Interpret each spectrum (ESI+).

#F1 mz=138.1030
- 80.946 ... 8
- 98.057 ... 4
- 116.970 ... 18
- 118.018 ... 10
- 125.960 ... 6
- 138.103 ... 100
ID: Tentative composition C7H12N3+. Elutes at 13.7 min.

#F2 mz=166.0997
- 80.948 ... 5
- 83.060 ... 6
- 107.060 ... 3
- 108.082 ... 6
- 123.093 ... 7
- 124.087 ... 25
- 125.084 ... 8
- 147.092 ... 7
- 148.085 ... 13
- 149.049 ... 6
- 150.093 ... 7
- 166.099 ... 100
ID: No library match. No formula scored well. Low-mass fragments fit 123.093 C7H11N2+, 108.082 C7H10N+. Elutes at 13.7 min.

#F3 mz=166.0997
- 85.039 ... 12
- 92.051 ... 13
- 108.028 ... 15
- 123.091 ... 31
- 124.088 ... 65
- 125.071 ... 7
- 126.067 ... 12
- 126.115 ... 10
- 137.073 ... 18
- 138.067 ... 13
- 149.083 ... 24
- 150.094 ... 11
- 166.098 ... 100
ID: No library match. No formula scored well. Low-mass fragments fit 92.051 C6H6N+. Elutes at 13.8 min.

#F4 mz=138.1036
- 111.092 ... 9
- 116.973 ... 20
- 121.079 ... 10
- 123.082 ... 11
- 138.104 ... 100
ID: Composition C7H12N3+; not identified further. A better scan would help confirm this. Elutes at 13.8 min.

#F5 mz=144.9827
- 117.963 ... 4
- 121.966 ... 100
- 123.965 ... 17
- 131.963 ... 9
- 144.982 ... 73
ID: Reads as inorganic or metal-containing ion. Elutes at 13.9 min.

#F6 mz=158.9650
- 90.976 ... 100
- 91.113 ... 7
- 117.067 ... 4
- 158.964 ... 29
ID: Likely salt cluster ion: C2H2O4Na3+. A better scan would help confirm this. Elutes at 13.9 min.

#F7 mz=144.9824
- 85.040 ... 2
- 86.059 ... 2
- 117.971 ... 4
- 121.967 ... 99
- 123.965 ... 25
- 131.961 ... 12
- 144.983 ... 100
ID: Reads as inorganic or metal-containing ion. Elutes at 13.9 min.

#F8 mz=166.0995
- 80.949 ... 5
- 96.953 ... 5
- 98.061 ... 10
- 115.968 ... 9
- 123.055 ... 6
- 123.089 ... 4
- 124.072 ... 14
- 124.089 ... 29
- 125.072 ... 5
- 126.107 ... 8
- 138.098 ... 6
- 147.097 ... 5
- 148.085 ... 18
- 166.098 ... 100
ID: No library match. No formula scored well. Neutral losses: C2H2O to 124.089. Low-mass fragments fit 98.061 C5H8NO+. Elutes at 13.9 min.

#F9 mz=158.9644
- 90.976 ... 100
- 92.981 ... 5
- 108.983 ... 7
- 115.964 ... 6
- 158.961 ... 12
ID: Likely salt cluster ion: C2H2O4Na3+. A better scan would help confirm this. Elutes at 13.9 min.

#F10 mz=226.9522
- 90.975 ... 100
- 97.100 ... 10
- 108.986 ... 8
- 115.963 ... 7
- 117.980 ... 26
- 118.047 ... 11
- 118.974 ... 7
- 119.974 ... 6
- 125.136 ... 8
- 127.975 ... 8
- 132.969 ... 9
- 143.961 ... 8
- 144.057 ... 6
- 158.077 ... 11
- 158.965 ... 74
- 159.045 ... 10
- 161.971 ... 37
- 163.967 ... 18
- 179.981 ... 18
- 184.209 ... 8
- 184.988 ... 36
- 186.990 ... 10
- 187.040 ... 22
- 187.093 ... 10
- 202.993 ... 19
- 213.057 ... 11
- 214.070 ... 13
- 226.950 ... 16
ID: Reads as inorganic or metal-containing ion. Elutes at 14.0 min.

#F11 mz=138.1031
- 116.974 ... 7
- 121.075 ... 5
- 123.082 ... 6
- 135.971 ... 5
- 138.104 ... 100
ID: Tentative composition C7H12N3+. Elutes at 14.0 min.

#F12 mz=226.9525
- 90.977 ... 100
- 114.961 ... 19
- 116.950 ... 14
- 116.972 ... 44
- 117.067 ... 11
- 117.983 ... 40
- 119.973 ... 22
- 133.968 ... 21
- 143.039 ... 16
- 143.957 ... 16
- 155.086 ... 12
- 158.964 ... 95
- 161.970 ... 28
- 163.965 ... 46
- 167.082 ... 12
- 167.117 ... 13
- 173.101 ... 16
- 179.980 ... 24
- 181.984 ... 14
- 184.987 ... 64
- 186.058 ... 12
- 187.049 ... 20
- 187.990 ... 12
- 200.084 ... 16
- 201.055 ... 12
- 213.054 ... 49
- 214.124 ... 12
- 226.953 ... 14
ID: Reads as inorganic or metal-containing ion. A better scan would help confirm this. Elutes at 14.0 min.

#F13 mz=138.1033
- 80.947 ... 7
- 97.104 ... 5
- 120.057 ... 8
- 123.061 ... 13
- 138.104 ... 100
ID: Composition C7H12N3+; not identified further. A better scan would help confirm this. Elutes at 14.0 min.

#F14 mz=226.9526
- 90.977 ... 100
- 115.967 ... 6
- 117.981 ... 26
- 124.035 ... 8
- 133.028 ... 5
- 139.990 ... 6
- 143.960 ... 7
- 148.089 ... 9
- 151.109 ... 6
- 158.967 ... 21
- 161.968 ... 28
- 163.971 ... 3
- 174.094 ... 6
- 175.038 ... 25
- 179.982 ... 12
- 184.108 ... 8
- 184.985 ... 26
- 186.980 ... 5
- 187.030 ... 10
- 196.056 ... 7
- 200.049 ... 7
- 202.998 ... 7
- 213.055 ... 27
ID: Reads as inorganic or metal-containing ion. A better scan would help confirm this. Elutes at 14.0 min.

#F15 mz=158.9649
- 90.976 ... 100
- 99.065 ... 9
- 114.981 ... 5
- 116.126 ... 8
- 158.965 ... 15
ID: Likely salt cluster ion: C2H2O4Na3+. A better scan would help confirm this. Elutes at 14.0 min.

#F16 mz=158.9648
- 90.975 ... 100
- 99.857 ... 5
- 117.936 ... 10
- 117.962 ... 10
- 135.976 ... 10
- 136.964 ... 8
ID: Reads as inorganic or metal-containing ion. Elutes at 14.0 min.

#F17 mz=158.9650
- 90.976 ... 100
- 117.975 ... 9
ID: Likely salt cluster ion: C2H2O4Na3+. A better scan would help confirm this. Elutes at 14.0 min.

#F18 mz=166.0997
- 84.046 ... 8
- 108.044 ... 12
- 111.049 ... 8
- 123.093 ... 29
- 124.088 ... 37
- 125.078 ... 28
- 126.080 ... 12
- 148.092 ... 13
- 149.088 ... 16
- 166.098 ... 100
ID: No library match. No formula scored well. Low-mass fragments fit 123.093 C7H11N2+, 84.046 C4H6NO+. Often a marker: 84.046 (glutamate or glutamine fragment); isomers are possible. Elutes at 14.0 min.

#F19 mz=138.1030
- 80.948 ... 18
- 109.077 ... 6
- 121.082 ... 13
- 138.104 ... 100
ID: Ion C7H12N3+, likely [M+H]+ of C7H11N3; structure open. Elutes at 14.0 min.

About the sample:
Sample origin: Citrus sinensis
Acquired on: maXis 4G
Study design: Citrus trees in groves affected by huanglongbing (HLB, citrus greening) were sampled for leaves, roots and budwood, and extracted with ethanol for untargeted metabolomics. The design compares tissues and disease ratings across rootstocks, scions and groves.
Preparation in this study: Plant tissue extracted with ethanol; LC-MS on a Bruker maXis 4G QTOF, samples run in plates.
Strain: Hamlin
Genotype: rootstock: Swingle
Material: Roots
Hlb disease rating: 1
Health: Survivor
Project: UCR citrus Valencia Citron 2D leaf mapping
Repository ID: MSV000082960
